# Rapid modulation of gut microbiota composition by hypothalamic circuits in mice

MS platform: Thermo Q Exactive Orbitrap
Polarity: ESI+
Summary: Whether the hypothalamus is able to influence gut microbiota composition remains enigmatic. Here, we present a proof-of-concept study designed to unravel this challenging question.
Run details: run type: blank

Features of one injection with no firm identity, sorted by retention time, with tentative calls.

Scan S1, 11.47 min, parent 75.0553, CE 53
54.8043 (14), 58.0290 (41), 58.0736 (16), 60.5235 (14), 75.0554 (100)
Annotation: Likely formula C2H6N2O ([M+H]+, ion C2H7N2O+). The spectrum may be mixed.

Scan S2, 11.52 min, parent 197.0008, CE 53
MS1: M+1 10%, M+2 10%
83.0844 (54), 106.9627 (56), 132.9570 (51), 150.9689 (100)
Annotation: Likely inorganic or metal-containing ion. Estimated probability 0.65.

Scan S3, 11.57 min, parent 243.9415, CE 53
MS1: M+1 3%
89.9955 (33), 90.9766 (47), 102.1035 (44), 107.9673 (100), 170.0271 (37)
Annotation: Probably not a sample metabolite as such: salt cluster ion, C2H2NO7Na4+. This scan alone may not settle the call. Estimated probability 0.94.
